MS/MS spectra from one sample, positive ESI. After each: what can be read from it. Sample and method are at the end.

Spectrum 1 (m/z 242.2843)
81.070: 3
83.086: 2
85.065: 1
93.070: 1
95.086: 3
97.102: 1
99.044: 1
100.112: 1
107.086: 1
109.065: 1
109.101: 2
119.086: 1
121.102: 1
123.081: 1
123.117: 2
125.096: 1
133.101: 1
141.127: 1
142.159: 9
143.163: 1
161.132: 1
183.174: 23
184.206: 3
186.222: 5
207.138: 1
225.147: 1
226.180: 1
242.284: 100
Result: The ion is C16H36N+. RT = 4.0 min

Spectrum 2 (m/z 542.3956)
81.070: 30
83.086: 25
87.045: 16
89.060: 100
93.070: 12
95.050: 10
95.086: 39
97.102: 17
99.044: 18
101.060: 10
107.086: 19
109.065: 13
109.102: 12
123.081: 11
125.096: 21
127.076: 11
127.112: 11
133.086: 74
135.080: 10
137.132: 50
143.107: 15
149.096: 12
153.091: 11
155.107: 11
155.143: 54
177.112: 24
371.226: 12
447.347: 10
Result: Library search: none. Formula: undetermined. Small ions: 155.107 C9H15O2+, 149.096 C10H13O+, 143.107 C8H15O2+, 137.132 C10H17+, 135.080 C9H11O+, 127.112 C8H15O+, 127.076 C7H11O2+, 125.096 C8H13O+, 123.081 C8H11O+, 109.102 C8H13+, 109.065 C7H9O+, 107.086 C8H11+, 101.060 C5H9O2+, 99.044 C5H7O2+, 97.102 C7H13+, 95.086 C7H11+, 95.050 C6H7O+, 93.070 C7H9+, 89.060 C4H9O2+, 87.045 C4H7O2+, 83.086 C6H11+, 81.070 C6H9+. Possible markers: 89.060 (polyethylene glycol unit). RT = 4.0 min

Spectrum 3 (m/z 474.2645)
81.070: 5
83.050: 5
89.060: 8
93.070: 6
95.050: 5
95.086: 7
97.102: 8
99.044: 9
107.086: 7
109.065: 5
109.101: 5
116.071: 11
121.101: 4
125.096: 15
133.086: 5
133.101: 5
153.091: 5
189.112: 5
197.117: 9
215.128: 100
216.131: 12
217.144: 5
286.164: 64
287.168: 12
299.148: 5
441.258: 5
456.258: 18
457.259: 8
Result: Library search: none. Formula: undetermined. Small ions: 125.096 C8H13O+, 116.071 C5H10NO2+, 107.086 C8H11+, 99.044 C5H7O2+, 97.102 C7H13+, 95.086 C7H11+, 93.070 C7H9+, 89.060 C4H9O2+, 81.070 C6H9+. RT = 4.1 min

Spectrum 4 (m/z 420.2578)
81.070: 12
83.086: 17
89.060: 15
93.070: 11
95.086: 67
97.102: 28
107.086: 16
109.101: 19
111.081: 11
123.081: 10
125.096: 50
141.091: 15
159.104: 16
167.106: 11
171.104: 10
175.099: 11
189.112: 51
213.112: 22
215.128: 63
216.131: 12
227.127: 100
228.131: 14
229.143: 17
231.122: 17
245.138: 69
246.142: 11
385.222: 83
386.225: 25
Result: Tentative composition C20H38NO8+. RT = 4.0 min.
Fragment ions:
81.070 C6H9+
83.086 C6H11+
89.060 C4H9O2+
93.070 C7H9+
95.086 C7H11+
97.102 C7H13+
107.086 C8H11+
109.101 C8H13+
111.081 C7H11O+
123.081 C8H11O+
125.096 C8H13O+
141.091 C8H13O2+
159.104 C11H13N+•
167.106 C10H15O2+
171.104 C12H13N+•
175.099 C11H13NO+•
189.112 C9H17O4+
213.112 C11H17O4+
215.128 C11H19O4+
227.127 C12H19O4+
229.143 C12H21O4+
231.122 C11H19O5+
245.138 C12H21O5+
385.222 C20H33O7+ (H2O + NH3 lost)

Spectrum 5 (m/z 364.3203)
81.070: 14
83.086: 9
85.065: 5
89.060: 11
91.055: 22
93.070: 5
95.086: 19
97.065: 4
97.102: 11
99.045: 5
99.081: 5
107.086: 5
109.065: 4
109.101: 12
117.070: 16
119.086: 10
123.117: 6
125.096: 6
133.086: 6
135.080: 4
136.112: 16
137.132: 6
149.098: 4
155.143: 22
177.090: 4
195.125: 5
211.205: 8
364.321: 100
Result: Tentative composition C23H42NO2+. (p = 0.65). RT = 4.0 min.
Fragment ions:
81.070 C6H9+
83.086 C6H11+
85.065 C5H9O+
91.055 C7H7+
93.070 C7H9+
95.086 C7H11+
97.065 C6H9O+
97.102 C7H13+
99.045 C5H7O2+
99.081 C6H11O+
107.086 C8H11+
109.065 C7H9O+
109.101 C8H13+
117.070 C9H9+
119.086 C9H11+
123.117 C9H15+
125.096 C8H13O+
135.080 C9H11O+
136.112 C9H14N+
137.132 C10H17+
155.143 C10H19O+
177.090 C11H13O2+
195.125 C11H17NO2+•
211.205 C14H27O+
364.321 C23H42NO2+ precursor

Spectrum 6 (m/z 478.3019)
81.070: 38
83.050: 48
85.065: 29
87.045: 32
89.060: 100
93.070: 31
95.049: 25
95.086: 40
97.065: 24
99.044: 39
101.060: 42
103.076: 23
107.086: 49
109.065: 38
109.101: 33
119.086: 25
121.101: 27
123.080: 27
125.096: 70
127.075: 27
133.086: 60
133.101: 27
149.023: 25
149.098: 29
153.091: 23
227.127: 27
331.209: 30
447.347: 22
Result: Tentative composition C23H44NO9+. (p = 0.58). RT = 4.0 min.
Fragment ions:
81.070 C6H9+
83.050 C5H7O+
85.065 C5H9O+
87.045 C4H7O2+
89.060 C4H9O2+
93.070 C7H9+
95.049 C6H7O+
95.086 C7H11+
97.065 C6H9O+
99.044 C5H7O2+
101.060 C5H9O2+
103.076 C5H11O2+
107.086 C8H11+
109.065 C7H9O+
109.101 C8H13+
119.086 C9H11+
121.101 C9H13+
123.080 C8H11O+
125.096 C8H13O+
127.075 C7H11O2+
149.023 C8H5O3+
153.091 C9H13O2+

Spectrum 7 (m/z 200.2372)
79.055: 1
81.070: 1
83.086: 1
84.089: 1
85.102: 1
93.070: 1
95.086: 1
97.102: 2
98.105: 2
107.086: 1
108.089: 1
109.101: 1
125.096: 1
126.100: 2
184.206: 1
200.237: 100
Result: Tentative composition C13H30N+. May be an in-source fragment. RT = 4.0 min

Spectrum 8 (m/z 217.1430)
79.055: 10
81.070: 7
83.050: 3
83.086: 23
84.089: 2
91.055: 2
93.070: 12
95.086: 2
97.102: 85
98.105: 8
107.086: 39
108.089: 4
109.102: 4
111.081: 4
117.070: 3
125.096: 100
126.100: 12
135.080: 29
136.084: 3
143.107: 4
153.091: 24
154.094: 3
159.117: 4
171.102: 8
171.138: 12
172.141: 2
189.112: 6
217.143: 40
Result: [M+H]+ of C11H20O4; best candidate, uncertain: azelaic acid monoethyl ester, CCOC(=O)CCCCCCCC(=O)O. (p = 0.55). RT = 4.0 min.
Fragment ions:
79.055 C6H7+
81.070 C6H9+
83.086 C6H11+
93.070 C7H9+
97.102 C7H13+
107.086 C8H11+
109.102 C8H13+
111.081 C7H11O+
125.096 C8H13O+ (C3H8O3 lost)
135.080 C9H11O+ (C2H10O3 lost)
143.107 C8H15O2+ (C3H6O2 lost)
153.091 C9H13O2+ (C2H8O2 lost)
171.102 C9H15O3+ (C2H6O lost)
171.138 C10H19O2+ (CH2O2 lost)
189.112 C9H17O4+ (C2H4 lost)
217.143 C11H21O4+ precursor
Possible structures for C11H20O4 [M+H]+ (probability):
0.55 azelaic acid monoethyl ester, CCOC(=O)CCCCCCCC(=O)O
0.03 Undecanedioic acid, O=C(O)CCCCCCCCCC(=O)O
0.42 none of these

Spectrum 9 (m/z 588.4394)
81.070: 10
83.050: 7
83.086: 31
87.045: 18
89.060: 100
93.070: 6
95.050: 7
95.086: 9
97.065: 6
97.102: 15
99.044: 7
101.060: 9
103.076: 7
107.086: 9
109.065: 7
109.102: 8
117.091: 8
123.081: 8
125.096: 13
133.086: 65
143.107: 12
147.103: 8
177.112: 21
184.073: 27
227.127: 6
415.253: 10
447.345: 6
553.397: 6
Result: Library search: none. Formula: undetermined. Small ions: 143.107 C8H15O2+, 125.096 C8H13O+, 123.081 C8H11O+, 117.091 C6H13O2+, 109.102 C8H13+, 109.065 C7H9O+, 107.086 C8H11+, 103.076 C5H11O2+, 101.060 C5H9O2+, 99.044 C5H7O2+, 97.102 C7H13+, 97.065 C6H9O+, 95.086 C7H11+, 95.050 C6H7O+, 93.070 C7H9+, 89.060 C4H9O2+, 87.045 C4H7O2+, 83.086 C6H11+, 83.050 C5H7O+, 81.070 C6H9+. Possible markers: 89.060 (polyethylene glycol unit). RT = 4.0 min

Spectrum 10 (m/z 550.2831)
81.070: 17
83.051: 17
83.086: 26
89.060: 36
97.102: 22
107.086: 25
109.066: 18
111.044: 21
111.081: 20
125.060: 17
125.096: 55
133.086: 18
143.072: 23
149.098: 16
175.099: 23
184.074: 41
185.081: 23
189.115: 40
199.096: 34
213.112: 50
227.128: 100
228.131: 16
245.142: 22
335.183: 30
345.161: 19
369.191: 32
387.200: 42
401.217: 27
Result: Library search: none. Candidate ion formulas, none certain: C29H44NO7S+ (score 0.27, explains 91%). Small ions: 125.096 C8H13O+, 125.060 C7H9O2+, 111.081 C7H11O+, 111.044 C6H7O2+, 107.086 C8H11+, 97.102 C7H13+, 89.060 C4H9O2+, 83.086 C6H11+, 81.070 C6H9+. Possible markers: 89.060 (polyethylene glycol unit). RT = 4.1 min

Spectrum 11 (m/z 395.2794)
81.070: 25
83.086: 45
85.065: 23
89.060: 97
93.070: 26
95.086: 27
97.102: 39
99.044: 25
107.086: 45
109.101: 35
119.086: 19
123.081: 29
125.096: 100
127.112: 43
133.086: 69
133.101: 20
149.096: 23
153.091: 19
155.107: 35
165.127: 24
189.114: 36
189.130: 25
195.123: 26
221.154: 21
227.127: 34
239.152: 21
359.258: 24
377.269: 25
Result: The ion is C23H39O5+. A better scan would help confirm this. (p = 0.96). RT = 4.1 min.
Fragment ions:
81.070 C6H9+
83.086 C6H11+
85.065 C5H9O+
93.070 C7H9+
95.086 C7H11+
97.102 C7H13+
99.044 C5H7O2+
107.086 C8H11+
109.101 C8H13+
119.086 C9H11+
123.081 C8H11O+
125.096 C8H13O+
127.112 C8H15O+
149.096 C10H13O+
153.091 C9H13O2+
155.107 C9H15O2+
165.127 C11H17O+
195.123 C8H19O5+
221.154 C14H21O2+
227.127 C12H19O4+
359.258 C23H35O3+ (2 H2O lost)
377.269 C23H37O4+ (H2O lost)

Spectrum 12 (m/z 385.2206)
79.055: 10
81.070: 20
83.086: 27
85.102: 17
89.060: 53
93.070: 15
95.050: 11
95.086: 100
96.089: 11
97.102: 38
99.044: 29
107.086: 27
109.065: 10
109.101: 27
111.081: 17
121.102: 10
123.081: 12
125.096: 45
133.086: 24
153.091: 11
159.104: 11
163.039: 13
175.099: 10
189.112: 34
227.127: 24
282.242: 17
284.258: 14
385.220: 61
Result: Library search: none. Candidate ion formulas, none certain: C20H33O7+ (score 0.25, explains 92%). Small ions: 125.096 C8H13O+, 123.081 C8H11O+, 121.102 C9H13+, 111.081 C7H11O+, 109.101 C8H13+, 109.065 C7H9O+, 107.086 C8H11+, 99.044 C5H7O2+, 97.102 C7H13+, 95.086 C7H11+, 95.050 C6H7O+, 93.070 C7H9+, 89.060 C4H9O2+, 85.102 C6H13+, 83.086 C6H11+, 81.070 C6H9+, 79.055 C6H7+. Possible markers: 89.060 (polyethylene glycol unit). RT = 4.1 min

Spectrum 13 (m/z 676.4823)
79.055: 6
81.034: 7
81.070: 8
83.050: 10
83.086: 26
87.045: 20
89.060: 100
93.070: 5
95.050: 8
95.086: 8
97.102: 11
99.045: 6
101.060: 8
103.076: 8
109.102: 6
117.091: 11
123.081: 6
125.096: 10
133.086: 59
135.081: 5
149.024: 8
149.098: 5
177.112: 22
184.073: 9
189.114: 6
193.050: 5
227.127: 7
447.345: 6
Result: Ion C32H70NO13+, likely [M+NH4]+ of C32H66O13; structure open. Class: Organooxygen compounds. (p = 0.77). RT = 4.0 min.
Fragment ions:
79.055 C6H7+
81.034 C5H5O+
81.070 C6H9+
83.050 C5H7O+
83.086 C6H11+
87.045 C4H7O2+
89.060 C4H9O2+
93.070 C7H9+
95.050 C6H7O+
95.086 C7H11+
97.102 C7H13+
99.045 C5H7O2+
101.060 C5H9O2+
103.076 C5H11O2+
109.102 C8H13+
117.091 C6H13O2+
123.081 C8H11O+
125.096 C8H13O+
135.081 C9H11O+
149.024 C8H5O3+
177.112 C8H17O4+
193.050 C10H9O4+
Possible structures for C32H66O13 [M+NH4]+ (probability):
0.20 CCCCCCCCOCCOCCOCCOCCOCCOCCOCCOCCOCCOCCOCCOCCO
0.80 none of these

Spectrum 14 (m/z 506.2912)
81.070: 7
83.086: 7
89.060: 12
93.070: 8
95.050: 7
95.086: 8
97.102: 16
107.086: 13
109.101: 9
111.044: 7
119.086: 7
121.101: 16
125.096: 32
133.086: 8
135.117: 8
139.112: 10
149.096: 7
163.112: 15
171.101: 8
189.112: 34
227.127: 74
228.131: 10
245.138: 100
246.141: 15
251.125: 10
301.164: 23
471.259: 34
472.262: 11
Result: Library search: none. Formula: undetermined. Small ions: 139.112 C9H15O+, 135.117 C10H15+, 125.096 C8H13O+, 121.101 C9H13+, 119.086 C9H11+, 111.044 C6H7O2+, 109.101 C8H13+, 107.086 C8H11+, 97.102 C7H13+, 95.086 C7H11+, 95.050 C6H7O+, 93.070 C7H9+, 89.060 C4H9O2+, 83.086 C6H11+, 81.070 C6H9+. RT = 4.0 min

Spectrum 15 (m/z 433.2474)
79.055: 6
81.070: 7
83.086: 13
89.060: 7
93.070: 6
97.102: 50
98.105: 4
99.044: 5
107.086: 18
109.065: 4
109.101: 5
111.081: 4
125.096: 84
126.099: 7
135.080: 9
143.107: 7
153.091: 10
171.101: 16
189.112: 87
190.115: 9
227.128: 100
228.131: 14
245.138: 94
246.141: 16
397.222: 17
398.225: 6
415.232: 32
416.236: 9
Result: Likely magnesium adduct ion: MgC18H39N3O5S+. (p = 0.54). RT = 4.0 min

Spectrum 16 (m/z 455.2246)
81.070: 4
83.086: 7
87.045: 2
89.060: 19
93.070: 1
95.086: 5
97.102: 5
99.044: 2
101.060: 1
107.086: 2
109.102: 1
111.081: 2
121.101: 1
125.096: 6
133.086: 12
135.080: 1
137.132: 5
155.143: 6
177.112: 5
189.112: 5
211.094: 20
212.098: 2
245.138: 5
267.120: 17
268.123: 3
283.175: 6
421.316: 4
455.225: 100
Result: Tentative composition C21H36NaO9+. RT = 4.0 min.
Fragment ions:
81.070 C6H9+
83.086 C6H11+
87.045 C4H7O2+
89.060 C4H9O2+
93.070 C7H9+
95.086 C7H11+
97.102 C7H13+
99.044 C5H7O2+
101.060 C5H9O2+
107.086 C8H11+
109.102 C8H13+
111.081 C7H11O+
121.101 C9H13+
125.096 C8H13O+
135.080 C9H11O+
137.132 C10H17+
155.143 C10H19O+
177.112 C8H17O4+
189.112 C9H17O4+
211.094 C9H16NaO4+
245.138 C12H21O5+
267.120 C12H20NaO5+
283.175 C12H27O7+
455.225 C21H36NaO9+ precursor

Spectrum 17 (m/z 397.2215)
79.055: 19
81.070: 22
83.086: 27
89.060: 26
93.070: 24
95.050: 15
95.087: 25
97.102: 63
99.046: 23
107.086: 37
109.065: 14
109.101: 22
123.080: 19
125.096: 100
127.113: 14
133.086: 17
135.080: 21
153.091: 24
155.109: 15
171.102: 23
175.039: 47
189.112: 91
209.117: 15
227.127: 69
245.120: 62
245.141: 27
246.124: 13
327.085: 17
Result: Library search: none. Candidate ion formulas, none certain: C21H33O7+ (score 0.56, explains 81%). If right, neutral C21H32O7, [M+H]+. Assuming C21H33O7+: fragment formulas: 227.127 C12H19O4+, 209.117 C12H17O3+, 189.112 C9H17O4+, 175.039 C10H7O3+, 171.102 C9H15O3+, 153.091 C9H13O2+, 135.080 C9H11O+, 125.096 C8H13O+, 123.080 C8H11O+, 109.101 C8H13+, 109.065 C7H9O+, 107.086 C8H11+, 97.102 C7H13+, 95.050 C6H7O+, 93.070 C7H9+, 89.060 C4H9O2+, 83.086 C6H11+, 81.070 C6H9+, 79.055 C6H7+. RT = 4.0 min

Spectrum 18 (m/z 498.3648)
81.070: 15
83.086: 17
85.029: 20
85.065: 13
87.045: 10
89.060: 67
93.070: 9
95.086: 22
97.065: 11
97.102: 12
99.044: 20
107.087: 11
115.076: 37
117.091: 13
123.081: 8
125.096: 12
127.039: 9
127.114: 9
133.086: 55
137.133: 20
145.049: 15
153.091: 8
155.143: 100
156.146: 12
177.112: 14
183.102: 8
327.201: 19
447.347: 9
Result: Tentative composition C24H52NO9+. A better scan would help confirm this. (p = 0.68). RT = 4.1 min.
Fragment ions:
81.070 C6H9+
83.086 C6H11+
85.029 C4H5O2+
85.065 C5H9O+
87.045 C4H7O2+
89.060 C4H9O2+
93.070 C7H9+
95.086 C7H11+
97.065 C6H9O+
97.102 C7H13+
99.044 C5H7O2+
115.076 C6H11O2+
117.091 C6H13O2+
123.081 C8H11O+
125.096 C8H13O+
127.039 C6H7O3+
137.133 C10H17+
145.049 C6H9O4+
153.091 C9H13O2+
155.143 C10H19O+
177.112 C8H17O4+
183.102 C10H15O3+
327.201 C14H31O8+

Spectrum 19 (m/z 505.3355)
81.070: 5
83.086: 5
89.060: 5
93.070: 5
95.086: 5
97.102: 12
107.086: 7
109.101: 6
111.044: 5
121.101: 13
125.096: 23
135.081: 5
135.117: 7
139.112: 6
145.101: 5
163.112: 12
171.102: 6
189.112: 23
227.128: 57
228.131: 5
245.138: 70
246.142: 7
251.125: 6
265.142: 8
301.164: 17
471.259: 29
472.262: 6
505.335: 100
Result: Tentative composition C24H50NaO9+. This ion alone may not settle the call. (p = 0.73). RT = 4.0 min.
Fragment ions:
81.070 C6H9+
83.086 C6H11+
89.060 C4H9O2+
93.070 C7H9+
95.086 C7H11+
97.102 C7H13+
107.086 C8H11+
109.101 C8H13+
111.044 C6H7O2+
121.101 C9H13+
125.096 C8H13O+
135.081 C9H11O+
135.117 C10H15+
139.112 C9H15O+
145.101 C11H13+
163.112 C11H15O+
171.102 C9H15O3+
189.112 C9H17O4+
227.128 C12H19O4+
245.138 C12H21O5+
505.335 C24H50NaO9+ precursor

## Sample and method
Listed for the study as a whole: Homo sapiens, environmental samples
Instrument: Orbitrap (Q-Exactive)
Preparation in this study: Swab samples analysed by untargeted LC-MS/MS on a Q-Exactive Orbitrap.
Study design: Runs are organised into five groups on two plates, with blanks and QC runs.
Run details: material: swab
